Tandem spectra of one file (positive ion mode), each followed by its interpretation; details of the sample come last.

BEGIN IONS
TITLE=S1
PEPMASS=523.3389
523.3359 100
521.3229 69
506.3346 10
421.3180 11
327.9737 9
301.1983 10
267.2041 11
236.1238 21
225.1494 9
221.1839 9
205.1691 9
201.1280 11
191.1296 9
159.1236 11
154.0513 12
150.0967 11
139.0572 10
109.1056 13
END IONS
Ion formula probably C31H48NaO5+. Another ion of the same compound would help confirm this. Observed at 466 s.

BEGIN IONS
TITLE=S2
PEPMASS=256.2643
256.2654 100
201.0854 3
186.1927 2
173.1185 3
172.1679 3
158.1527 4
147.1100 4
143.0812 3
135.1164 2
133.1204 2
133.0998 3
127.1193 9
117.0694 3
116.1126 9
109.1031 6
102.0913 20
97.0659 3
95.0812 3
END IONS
Ion formula probably C16H34NO+. A better scan would help confirm this. Observed at 432 s.

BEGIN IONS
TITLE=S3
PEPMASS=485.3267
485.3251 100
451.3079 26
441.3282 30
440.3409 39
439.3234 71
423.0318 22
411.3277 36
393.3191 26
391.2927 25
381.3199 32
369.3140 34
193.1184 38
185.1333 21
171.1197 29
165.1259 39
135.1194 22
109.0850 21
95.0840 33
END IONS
C30H45O5+; most likely C30H44O5 as [M+H]+. No structure assigned. Some main peaks are unassigned, so the spectrum may be mixed. Observed at 416 s.

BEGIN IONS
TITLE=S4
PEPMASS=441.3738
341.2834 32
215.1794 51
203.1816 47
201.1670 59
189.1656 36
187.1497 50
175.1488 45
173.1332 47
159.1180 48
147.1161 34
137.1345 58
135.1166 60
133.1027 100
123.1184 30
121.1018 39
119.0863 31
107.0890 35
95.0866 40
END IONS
Fragments with one fitting formula: 173.1332 C13H17+, 159.1180 C12H15+, 135.1166 C10H15+, 121.1018 C9H13+, 119.0863 C9H11+, 95.0866 C7H11+. Observed at 452 s.

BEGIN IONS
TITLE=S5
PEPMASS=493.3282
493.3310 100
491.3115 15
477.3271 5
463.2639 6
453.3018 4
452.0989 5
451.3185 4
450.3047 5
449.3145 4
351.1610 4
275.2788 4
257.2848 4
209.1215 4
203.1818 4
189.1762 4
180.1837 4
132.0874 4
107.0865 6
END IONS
Precursor loses C2H2O to 451.3185. Fragments with one fitting formula: 107.0865 C8H11+. Observed at 468 s.

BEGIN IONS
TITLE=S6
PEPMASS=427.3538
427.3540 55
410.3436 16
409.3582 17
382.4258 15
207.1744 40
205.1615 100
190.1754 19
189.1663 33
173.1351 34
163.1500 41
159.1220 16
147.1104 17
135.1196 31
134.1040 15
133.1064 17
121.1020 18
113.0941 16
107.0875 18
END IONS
Fragments with one fitting formula: 121.1020 C9H13+. Observed at 408 s.

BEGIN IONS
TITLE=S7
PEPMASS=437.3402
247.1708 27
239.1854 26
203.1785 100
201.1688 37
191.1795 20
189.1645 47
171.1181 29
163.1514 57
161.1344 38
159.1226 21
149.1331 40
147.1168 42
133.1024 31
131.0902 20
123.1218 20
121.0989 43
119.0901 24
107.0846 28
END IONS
Ion formula C30H45O2+; adduct and structure open. Some main peaks are unassigned, so the spectrum may be mixed. Observed at 453 s.

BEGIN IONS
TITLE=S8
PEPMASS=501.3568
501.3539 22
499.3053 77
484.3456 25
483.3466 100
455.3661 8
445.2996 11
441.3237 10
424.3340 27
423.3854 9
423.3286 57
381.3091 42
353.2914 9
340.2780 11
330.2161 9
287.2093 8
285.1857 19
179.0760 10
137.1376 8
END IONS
Ion formula probably C31H49O5+. Observed at 466 s.
Peak assignments: 285.1857 C19H25O2+; 340.2780 C24H36O+•; 423.3286 C29H43O2+ (C2H6O3 lost); 483.3466 C31H47O4+ (H2O lost); 501.3539 C31H49O5+ (precursor)
Candidates for C31H48O5 [M+H]+, with the chance of each: COC(=O)C12CCC(C)(C)CC1C1=CCC3C4(C)CC(O)OCC(C)(C=O)C4CCC3(C)C1(C)CC2: 18%; not listed: 82%

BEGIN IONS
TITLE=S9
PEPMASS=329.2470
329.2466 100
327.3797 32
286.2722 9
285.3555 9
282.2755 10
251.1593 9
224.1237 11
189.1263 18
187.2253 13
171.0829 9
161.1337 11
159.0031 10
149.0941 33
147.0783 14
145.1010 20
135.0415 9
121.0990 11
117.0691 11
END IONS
Ion formula probably C22H33O2+. Observed at 414 s.

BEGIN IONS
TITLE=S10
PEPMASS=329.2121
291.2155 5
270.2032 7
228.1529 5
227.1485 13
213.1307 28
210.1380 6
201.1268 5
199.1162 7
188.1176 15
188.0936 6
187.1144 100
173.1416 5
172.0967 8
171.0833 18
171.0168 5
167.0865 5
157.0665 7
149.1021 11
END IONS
C21H29O3+; most likely C21H28O3 as [M+H]+. No structure assigned. Some main peaks are unassigned, so the spectrum may be mixed. Observed at 403 s.

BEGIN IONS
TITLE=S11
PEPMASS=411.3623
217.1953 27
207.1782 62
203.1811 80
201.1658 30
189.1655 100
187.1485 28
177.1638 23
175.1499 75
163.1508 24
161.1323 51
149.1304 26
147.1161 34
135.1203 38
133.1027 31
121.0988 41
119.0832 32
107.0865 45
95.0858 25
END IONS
Ion formula probably C29H47O+. A better scan would help confirm this. Observed at 459 s.

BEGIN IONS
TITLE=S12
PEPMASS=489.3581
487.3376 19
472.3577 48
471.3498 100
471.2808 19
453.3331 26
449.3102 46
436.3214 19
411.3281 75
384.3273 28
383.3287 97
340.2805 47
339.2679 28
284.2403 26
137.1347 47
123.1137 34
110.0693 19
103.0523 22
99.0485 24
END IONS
Ion formula probably C30H49O5+. Some main peaks are unassigned, so the spectrum may be mixed. Observed at 452 s.

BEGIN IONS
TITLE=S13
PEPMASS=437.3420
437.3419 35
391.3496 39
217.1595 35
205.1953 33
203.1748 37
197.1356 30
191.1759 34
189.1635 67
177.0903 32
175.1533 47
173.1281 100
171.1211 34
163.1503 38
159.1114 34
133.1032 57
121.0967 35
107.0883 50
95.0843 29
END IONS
Ion formula probably C30H45O2+. Some main peaks are unassigned, so the spectrum may be mixed. Observed at 418 s.

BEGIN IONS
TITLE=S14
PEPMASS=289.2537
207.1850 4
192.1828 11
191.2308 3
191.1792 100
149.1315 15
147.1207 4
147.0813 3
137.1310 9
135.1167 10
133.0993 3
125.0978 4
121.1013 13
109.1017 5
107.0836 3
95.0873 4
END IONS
Candidate ion formulas, none certain: C20H33O+, score 0.66. Assuming C20H33O+: main product ions: 191.1792 C14H23+, 149.1315 C11H17+, 135.1167 C10H15+, 121.1013 C9H13+, 109.1017 C8H13+. Observed at 414 s.

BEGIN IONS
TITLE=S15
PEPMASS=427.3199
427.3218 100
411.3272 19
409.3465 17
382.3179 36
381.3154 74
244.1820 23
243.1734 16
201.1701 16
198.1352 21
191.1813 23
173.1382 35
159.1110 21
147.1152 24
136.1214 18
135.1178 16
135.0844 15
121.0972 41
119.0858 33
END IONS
Ion formula C28H43O3+; adduct and structure open. Some main peaks are unassigned, so the spectrum may be mixed. Observed at 448 s.

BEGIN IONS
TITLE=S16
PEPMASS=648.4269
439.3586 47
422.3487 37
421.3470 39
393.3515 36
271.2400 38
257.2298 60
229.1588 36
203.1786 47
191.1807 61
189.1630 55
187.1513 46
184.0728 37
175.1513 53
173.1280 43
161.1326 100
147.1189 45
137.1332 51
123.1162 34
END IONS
Fragments with one fitting formula: 161.1326 C12H17+, 137.1332 C10H17+. Observed at 407 s.

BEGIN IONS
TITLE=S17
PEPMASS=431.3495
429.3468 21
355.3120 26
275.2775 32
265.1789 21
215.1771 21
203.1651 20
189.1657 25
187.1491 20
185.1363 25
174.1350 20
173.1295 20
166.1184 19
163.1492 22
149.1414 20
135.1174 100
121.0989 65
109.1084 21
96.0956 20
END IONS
Ion formula C28H47O3+; adduct and structure open. A better scan would help confirm this. Some main peaks are unassigned, so the spectrum may be mixed. Observed at 453 s.

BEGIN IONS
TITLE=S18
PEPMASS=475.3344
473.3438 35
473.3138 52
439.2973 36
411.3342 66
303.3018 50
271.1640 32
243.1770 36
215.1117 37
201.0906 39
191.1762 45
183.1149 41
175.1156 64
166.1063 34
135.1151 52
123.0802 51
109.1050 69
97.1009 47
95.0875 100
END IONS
Fragments with one fitting formula: 97.1009 C7H13+. Observed at 466 s.

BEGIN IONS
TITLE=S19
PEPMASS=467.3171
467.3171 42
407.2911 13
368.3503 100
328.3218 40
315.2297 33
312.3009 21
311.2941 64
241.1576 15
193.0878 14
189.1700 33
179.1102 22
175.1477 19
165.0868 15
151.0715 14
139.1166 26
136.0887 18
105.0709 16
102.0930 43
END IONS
Fragments with one fitting formula: 105.0709 C8H9+. Observed at 442 s.

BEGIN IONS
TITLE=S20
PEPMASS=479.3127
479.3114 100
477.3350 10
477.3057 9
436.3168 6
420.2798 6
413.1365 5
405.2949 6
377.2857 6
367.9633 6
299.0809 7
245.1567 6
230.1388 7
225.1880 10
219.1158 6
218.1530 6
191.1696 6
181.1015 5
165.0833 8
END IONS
Ion formula probably C29H44NaO4+. Another ion of the same compound would help confirm this. Observed at 431 s.

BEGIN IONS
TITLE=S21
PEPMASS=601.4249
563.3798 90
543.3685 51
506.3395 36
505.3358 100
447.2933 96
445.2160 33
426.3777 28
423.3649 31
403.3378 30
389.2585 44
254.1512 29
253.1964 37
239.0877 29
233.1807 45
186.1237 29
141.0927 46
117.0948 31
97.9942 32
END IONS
Ion formula probably C40H57O4+. Some main peaks are unassigned, so the spectrum may be mixed. Observed at 462 s.

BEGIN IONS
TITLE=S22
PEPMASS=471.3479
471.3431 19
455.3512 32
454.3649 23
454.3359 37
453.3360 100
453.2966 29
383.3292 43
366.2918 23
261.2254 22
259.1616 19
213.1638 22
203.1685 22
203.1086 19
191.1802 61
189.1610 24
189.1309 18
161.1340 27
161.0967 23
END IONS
Ion formula C30H47O4+; adduct and structure open. Some main peaks are unassigned, so the spectrum may be mixed. Observed at 436 s.

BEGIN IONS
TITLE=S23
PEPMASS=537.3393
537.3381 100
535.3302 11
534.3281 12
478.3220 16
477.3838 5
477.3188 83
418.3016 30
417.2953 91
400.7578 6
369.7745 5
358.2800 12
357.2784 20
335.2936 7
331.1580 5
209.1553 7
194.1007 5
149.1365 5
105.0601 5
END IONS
Ion formula probably C28H50NaO8+. Observed at 448 s.
Peak assignments: 209.1553 C13H21O2+; 357.2784 C22H38NaO2+; 417.2953 C24H42NaO4+; 477.3188 C26H46NaO6+ (C2H4O2 lost); 537.3381 C28H50NaO8+ (precursor)
Candidates for C28H50O8 [M+Na]+, with the chance of each: [(2R,3R,4S)-2,3,4-triacetyloxyicosyl] acetate, CCCCCCCCCCCCCCCCC(OC(C)=O)C(OC(C)=O)C(COC(C)=O)OC(C)=O: 18%; 8,9,13-triacetyloxydocosanoic acid, CCCCCCCCCC(CCCC(OC(C)=O)C(CCCCCCC(=O)O)OC(C)=O)OC(C)=O: 14%; not listed: 68%

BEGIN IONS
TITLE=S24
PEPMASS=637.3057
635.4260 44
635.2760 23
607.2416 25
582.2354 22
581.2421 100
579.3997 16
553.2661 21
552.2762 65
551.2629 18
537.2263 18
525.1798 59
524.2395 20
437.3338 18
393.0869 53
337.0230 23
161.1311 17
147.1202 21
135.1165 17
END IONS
Precursor loses C4H8 to 581.2421. Fragments with one fitting formula: 135.1165 C10H15+. Observed at 457 s.

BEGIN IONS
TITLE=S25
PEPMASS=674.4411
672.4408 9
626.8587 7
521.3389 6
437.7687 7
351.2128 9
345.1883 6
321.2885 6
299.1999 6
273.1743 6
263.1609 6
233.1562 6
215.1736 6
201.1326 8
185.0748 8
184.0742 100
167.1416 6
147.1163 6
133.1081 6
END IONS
A weak lead: PS 29:1, C35H66NO10P, [M+H-H2O]+. Observed at 402 s.
Peak assignments: 147.1163 C11H15+; 184.0742 C5H15NO4P+; 351.2128 C27H27+

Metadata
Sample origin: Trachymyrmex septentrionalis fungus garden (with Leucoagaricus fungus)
Mass spectrometer: maXis
Study design: Fungus gardens of the ant Trachymyrmex septentrionalis were collected from colonies at several sites and extracted with dichloromethane-methanol. The study is a survey of fungus garden chemistry by LC-MS/MS, with solvent blanks and standard mixes as controls.
Material: fungus garden
Latitude and longitude as deposited: 34.68 N, 78.60 W
Setting: North Carolina (colony collection site)
Method: UPLC C18 reversed phase, maXis Q-TOF, ESI positive
Health: healthy
Extract: dichloromethane-methanol 2:1
Title: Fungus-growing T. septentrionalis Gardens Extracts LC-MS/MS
Tags: Trachymyrmex septentrionalis
MassIVE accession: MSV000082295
